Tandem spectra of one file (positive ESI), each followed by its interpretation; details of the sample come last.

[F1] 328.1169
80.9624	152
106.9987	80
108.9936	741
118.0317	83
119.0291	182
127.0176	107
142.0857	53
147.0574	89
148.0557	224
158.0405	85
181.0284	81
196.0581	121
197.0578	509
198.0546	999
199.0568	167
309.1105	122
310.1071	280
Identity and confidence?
Mass differences fit H2O to 310.1071, C6H12O6 to 148.0557. Fragments with one fitting formula: 142.0857 C7H12NO2+. tR 270 s.

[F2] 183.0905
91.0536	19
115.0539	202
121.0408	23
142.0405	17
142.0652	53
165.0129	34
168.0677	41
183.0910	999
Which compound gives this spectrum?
Likely Harman, Cc1nccc2c1[nH]c1ccccc12 (C12H10N2, [M+H]+). Likely class: Harmala alkaloids. tR 270 s.
Peak assignments: 91.0536 C7H7+ loss of C5H4N2; 115.0539 C9H7+ loss of C3H4N2; 142.0652 C10H8N+ loss of C2H3N; 168.0677 C11H8N2+•; 183.0910 precursor
Possible structures for C12H10N2 [M+H]+ (probability): Harman, Cc1nccc2c1[nH]c1ccccc12: 88%; not listed: 12%

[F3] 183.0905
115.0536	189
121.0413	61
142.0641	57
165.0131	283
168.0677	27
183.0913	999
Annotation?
Composition C12H11N2+; not identified further. tR 243 s.

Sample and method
Source: Burkholderia cenocepacia
Mass spectrometer: impact II
Preparation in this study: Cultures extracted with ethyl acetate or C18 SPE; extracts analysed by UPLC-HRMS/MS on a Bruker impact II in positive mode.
Medium: M9 minimal medium
Strain: J2315
Extract: ethyl acetate
Method: positive mode, impact II
Project: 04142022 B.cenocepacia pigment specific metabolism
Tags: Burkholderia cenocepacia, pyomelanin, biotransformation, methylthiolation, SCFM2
